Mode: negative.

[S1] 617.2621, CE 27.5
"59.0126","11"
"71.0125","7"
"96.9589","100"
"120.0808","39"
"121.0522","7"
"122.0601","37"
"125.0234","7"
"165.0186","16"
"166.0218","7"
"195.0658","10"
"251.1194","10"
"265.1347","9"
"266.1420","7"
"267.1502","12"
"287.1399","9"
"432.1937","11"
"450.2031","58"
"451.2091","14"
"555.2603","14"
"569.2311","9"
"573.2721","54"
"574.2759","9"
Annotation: Precursor loses CO2 to 573.2721. Fragments with one fitting formula: 121.0522 C5H5N4-. No confident formula. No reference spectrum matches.

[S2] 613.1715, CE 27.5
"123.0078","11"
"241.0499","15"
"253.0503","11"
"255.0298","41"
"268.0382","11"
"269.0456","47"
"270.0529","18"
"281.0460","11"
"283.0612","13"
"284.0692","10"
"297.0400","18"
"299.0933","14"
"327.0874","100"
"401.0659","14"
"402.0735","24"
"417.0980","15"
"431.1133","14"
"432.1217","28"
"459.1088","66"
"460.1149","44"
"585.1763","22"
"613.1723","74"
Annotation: C34H29O11-; most likely C34H30O11 as [M-H]-. No structure assigned. Confidence 0.80.
Assigned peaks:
  241.0499: C14H9O4-
  253.0503: C15H9O4-
  268.0382: C15H8O5-•
  269.0456: C15H9O5-
  270.0529: C15H10O5-•
  281.0460: C16H9O5-
  283.0612: C16H11O5-
  284.0692: C16H12O5-•
  297.0400: C16H9O6-
  299.0933: C17H15O5-
  327.0874: C18H15O6-
  401.0659: C23H13O7-
  402.0735: C23H14O7-•
  417.0980: C24H17O7-
  431.1133: C25H19O7-
  432.1217: C25H20O7-•
  459.1088: C26H19O8-
  585.1763: C33H29O10- loss of CO
  613.1723: precursor

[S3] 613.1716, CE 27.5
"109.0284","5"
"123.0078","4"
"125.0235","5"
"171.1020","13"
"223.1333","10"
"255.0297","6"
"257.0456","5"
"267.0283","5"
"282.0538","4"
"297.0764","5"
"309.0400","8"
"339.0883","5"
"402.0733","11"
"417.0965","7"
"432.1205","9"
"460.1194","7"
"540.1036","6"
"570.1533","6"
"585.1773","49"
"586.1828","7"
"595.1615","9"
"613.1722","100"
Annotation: Ion formula probably C34H29O11-. Confidence 0.80.
Assigned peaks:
  125.0235: C6H5O3-
  171.1020: C9H15O3-
  257.0456: C14H9O5-
  297.0764: C17H13O5-
  309.0400: C17H9O6-
  339.0883: C19H15O6-
  432.1205: C25H20O7-•
  570.1533: C32H26O10-•
  585.1773: C33H29O10- loss of CO
  595.1615: C34H27O10- loss of H2O
  613.1722: precursor

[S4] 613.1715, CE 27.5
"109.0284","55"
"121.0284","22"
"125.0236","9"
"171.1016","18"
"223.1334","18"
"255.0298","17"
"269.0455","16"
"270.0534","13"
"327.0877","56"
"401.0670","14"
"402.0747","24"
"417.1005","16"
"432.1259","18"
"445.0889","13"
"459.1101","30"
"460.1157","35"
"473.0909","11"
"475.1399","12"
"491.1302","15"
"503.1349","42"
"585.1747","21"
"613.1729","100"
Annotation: C34H29O11-; most likely C34H30O11 as [M-H]-. No structure assigned. Confidence 0.79.
Assigned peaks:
  125.0236: C6H5O3-
  269.0455: C15H9O5-
  270.0534: C15H10O5-•
  327.0877: C18H15O6-
  401.0670: C23H13O7-
  402.0747: C23H14O7-•
  459.1101: C26H19O8-
  460.1157: C26H20O8-•
  475.1399: C27H23O8-
  503.1349: C28H23O9-
  613.1729: precursor

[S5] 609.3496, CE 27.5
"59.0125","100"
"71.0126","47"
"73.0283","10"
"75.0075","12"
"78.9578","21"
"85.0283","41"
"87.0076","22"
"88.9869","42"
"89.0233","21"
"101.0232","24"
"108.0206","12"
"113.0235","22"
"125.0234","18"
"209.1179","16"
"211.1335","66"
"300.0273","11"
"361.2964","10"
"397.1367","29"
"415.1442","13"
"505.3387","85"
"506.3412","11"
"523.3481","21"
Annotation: Ion formula probably C29H53O13-. This spectrum alone may not be enough to confirm it.

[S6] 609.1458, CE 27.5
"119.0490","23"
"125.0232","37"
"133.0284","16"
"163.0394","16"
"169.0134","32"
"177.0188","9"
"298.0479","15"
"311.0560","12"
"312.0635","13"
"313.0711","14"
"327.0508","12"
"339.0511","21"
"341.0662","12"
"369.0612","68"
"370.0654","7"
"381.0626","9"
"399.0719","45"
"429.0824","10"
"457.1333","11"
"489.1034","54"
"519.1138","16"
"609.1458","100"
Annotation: Likely Luteolin 6-C-glucoside 8-C-arabinoside, O=c1cc(-c2ccc(O)c(O)c2)oc2c(C3OC(CO)C(O)C(O)C3O)c(O)c(C3OC(CO)C(O)C(O)C3O)c(O)c12 or a close isomer (C27H30O16, [M-H]-). Confidence 0.81.
Assigned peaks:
  163.0394: C9H7O3-
  169.0134: C7H5O5-
  177.0188: C9H5O4-
  298.0479: C16H10O6-•
  311.0560: C17H11O6-
  312.0635: C17H12O6-•
  313.0711: C17H13O6-
  327.0508: C17H11O7-
  339.0511: C18H11O7-
  341.0662: C18H13O7-
  369.0612: C19H13O8-
  381.0626: C20H13O8-
  399.0719: C20H15O9-
  429.0824: C21H17O10-
  489.1034: C23H21O12-
  519.1138: C24H23O13- loss of C3H6O3
  609.1458: precursor
Chance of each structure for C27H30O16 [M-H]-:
  Luteolin 6-C-glucoside 8-C-arabinoside, O=c1cc(-c2ccc(O)c(O)c2)oc2c(C3OC(CO)C(O)C(O)C3O)c(O)c(C3OC(CO)C(O)C(O)C3O)c(O)c12: 0.26
  something else: 0.74

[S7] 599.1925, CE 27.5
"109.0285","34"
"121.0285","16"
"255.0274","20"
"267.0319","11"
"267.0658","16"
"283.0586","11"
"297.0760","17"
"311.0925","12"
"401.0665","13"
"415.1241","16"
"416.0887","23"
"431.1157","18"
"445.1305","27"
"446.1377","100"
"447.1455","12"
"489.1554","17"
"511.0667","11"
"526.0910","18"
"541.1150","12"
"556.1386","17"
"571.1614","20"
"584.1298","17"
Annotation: Ion formula probably C34H31O10-. Confidence 0.84.
Assigned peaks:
  267.0658: C16H11O4-
  311.0925: C18H15O5-
  401.0665: C23H13O7-
  445.1305: C26H21O7-
  446.1377: C26H22O7-•
  447.1455: C26H23O7-
  489.1554: C28H25O8-
  541.1150: C30H21O10- loss of C4H10
  556.1386: C31H24O10-•
  571.1614: C32H27O10- loss of C2H4

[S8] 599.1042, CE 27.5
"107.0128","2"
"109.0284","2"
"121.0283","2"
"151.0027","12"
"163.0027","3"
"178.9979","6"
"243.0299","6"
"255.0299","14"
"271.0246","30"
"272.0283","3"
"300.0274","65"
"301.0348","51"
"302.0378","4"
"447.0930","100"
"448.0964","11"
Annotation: C28H23O15-; most likely C28H24O15 as [M-H]-. No structure assigned. Likely class: Flavonoids. Confidence 0.99.
Assigned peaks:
  243.0299: C13H7O5-
  300.0274: C15H8O7-•
  301.0348: C15H9O7-
  447.0930: C21H19O11-
Chance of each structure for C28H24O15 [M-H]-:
  CC1OC(Oc2c(-c3ccc(O)c(O)c3)oc3cc(O)cc(OC(=O)c4cc(O)c(O)c(O)c4)c3c2=O)C(O)C(O)C1O: 0.16
  something else: 0.84

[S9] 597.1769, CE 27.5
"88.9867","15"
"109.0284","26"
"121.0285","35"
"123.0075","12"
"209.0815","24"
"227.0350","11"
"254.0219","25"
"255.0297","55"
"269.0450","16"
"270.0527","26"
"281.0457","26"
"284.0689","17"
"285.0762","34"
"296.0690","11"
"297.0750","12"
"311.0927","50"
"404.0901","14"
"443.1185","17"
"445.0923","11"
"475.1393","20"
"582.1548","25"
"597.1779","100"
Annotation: No confident formula. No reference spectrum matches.

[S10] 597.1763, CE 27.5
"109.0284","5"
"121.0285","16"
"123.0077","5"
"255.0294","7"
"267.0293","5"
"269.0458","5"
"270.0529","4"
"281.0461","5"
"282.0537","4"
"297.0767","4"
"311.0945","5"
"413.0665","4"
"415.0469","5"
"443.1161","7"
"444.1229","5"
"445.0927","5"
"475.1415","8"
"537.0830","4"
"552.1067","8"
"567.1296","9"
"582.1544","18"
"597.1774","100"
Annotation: C34H29O10-; most likely C34H30O10 as [M-H]-. No structure assigned. Confidence 0.81.
Assigned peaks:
  269.0458: C15H9O5-
  270.0529: C15H10O5-•
  281.0461: C16H9O5-
  282.0537: C16H10O5-•
  297.0767: C17H13O5-
  413.0665: C24H13O7-
  444.1229: C26H20O7-•
  445.0927: C25H17O8-
  475.1415: C27H23O8-
  567.1296: C32H23O10- loss of C2H6
  582.1544: C33H26O10-•
  597.1774: precursor

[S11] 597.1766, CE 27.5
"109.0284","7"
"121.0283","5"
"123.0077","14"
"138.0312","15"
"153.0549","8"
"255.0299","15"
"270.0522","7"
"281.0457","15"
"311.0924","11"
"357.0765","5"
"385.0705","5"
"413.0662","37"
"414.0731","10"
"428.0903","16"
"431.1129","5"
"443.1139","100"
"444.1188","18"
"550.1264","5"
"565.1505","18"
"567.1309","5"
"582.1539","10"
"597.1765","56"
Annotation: Ion formula probably C34H29O10-. Confidence 0.57.
Assigned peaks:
  153.0549: C8H9O3-
  281.0457: C16H9O5-
  311.0924: C18H15O5-
  357.0765: C22H13O5-
  413.0662: C24H13O7-
  428.0903: C25H16O7-•
  431.1129: C25H19O7-
  443.1139: C26H19O7-
  565.1505: C33H25O9- loss of CH4O
  567.1309: C32H23O10- loss of C2H6
  597.1765: precursor

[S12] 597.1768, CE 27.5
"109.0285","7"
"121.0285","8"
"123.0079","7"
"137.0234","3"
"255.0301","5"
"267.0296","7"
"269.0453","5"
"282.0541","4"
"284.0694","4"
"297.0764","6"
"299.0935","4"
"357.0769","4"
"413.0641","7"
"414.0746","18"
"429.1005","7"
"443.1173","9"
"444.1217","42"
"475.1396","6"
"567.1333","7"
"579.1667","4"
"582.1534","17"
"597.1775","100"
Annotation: C34H29O10-; most likely C34H30O10 as [M-H]-. No structure assigned. Confidence 0.76.
Assigned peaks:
  269.0453: C15H9O5-
  282.0541: C16H10O5-•
  297.0764: C17H13O5-
  299.0935: C17H15O5-
  357.0769: C22H13O5-
  414.0746: C24H14O7-•
  444.1217: C26H20O7-•
  475.1396: C27H23O8-
  579.1667: C34H27O9- loss of H2O
  582.1534: C33H26O10-•
  597.1775: precursor

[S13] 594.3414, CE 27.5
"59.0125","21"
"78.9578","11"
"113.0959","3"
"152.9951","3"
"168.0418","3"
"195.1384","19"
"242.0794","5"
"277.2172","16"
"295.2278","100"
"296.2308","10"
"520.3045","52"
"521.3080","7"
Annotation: Tentatively the lipid LPC 18:2;O (C26H50NO8P, [M+CH3COO]-). Confidence 0.86.
Assigned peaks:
  195.1384: C12H19O2-
  242.0794: C7H17NO6P-
  277.2172: C18H29O2-
  295.2278: C18H31O3-
  520.3045: C25H47NO8P- loss of C3H6O2

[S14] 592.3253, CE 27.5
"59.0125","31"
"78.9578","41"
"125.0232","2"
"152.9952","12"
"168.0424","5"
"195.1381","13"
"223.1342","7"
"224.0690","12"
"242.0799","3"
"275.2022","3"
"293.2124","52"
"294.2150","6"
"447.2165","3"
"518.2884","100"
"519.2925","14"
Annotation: Tentatively the lipid LPC 18:3;O (C26H48NO8P, [M+CH3COO]-). Confidence 0.72.
Assigned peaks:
  152.9952: C3H6O5P-
  168.0424: C4H11NO4P-
  223.1342: C13H19O3-
  224.0690: C7H15NO5P-
  293.2124: C18H29O3-
  518.2884: C25H45NO8P- loss of C3H6O2

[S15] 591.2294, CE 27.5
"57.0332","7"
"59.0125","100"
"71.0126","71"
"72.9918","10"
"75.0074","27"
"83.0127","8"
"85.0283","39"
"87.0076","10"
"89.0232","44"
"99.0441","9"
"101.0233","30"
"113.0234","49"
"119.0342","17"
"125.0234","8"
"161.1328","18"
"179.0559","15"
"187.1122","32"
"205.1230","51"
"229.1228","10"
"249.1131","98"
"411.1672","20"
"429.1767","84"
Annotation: Precursor loses C6H10O5 to 429.1767, C6H12O6 to 411.1672. No confident formula. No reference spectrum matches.

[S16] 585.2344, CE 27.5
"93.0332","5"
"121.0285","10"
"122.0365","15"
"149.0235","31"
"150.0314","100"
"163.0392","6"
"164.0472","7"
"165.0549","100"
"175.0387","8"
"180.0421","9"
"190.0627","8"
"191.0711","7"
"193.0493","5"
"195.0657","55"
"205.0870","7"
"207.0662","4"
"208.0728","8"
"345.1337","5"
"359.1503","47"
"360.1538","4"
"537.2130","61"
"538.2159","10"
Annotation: Fragments with one fitting formula: 150.0314 C6H4N3O2-, 122.0365 C5H4N3O-. No confident formula. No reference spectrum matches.

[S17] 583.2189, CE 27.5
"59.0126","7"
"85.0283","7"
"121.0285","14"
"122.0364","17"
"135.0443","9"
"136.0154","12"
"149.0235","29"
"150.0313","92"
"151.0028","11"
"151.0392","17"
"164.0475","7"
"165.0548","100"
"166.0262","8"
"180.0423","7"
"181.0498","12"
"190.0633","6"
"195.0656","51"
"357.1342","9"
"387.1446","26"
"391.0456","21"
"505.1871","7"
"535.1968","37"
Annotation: Fragments with one fitting formula: 166.0262 C6H4N3O3-, 150.0313 C6H4N3O2-, 122.0364 C5H4N3O-. No confident formula. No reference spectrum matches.

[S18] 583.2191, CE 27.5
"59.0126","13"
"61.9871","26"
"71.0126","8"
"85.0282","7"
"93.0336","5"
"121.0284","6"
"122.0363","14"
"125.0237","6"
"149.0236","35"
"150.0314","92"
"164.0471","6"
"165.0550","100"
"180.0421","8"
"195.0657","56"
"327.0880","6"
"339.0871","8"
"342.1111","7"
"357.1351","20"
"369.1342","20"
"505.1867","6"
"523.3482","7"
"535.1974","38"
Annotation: Fragments with one fitting formula: 150.0314 C6H4N3O2-, 122.0363 C5H4N3O-. No confident formula. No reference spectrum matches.

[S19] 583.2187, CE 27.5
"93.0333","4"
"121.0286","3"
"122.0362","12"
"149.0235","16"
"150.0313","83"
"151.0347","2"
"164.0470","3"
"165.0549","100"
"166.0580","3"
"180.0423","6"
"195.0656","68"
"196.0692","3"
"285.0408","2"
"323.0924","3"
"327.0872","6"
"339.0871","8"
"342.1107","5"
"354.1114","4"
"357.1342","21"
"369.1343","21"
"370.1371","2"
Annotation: Fragments with one fitting formula: 150.0313 C6H4N3O2-, 122.0362 C5H4N3O-. No confident formula. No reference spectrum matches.

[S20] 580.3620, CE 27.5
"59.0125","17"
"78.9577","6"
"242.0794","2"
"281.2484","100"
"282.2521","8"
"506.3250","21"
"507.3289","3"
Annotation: Tentatively the lipid LPC 18:1 (C26H52NO7P, [M+CH3COO]-). Confidence 0.58.
Assigned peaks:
  281.2484: C18H33O2-
  506.3250: C25H49NO7P- loss of C3H6O2

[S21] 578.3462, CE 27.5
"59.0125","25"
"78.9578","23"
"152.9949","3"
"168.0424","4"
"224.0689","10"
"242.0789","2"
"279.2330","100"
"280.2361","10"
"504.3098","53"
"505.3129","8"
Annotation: Tentatively the lipid LPC 18:2 (C26H50NO7P, [M+CH3COO]-). Confidence 0.50.
Assigned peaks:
  224.0689: C7H15NO5P-
  279.2330: C18H31O2-
  504.3098: C25H47NO7P- loss of C3H6O2

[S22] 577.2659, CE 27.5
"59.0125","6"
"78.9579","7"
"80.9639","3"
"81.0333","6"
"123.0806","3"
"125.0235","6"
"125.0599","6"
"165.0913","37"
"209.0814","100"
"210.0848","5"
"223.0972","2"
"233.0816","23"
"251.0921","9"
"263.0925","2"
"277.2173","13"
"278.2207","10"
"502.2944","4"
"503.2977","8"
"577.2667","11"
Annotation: C30H41O11-; most likely C30H42O11 as [M-H]-. No structure assigned. Confidence 0.78.
Assigned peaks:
  125.0599: C7H9O2-
  165.0913: C10H13O2-
  209.0814: C11H13O4-
  233.0816: C13H13O4-
  251.0921: C13H15O5-
  277.2173: C18H29O2-
  577.2667: precursor

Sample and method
Organism listed for the study: Indigofera bungeana
Instrument: Q Exactive
Data set: Reference metabolome of Indigofera bungeana, several tissues, redundant spectra removed
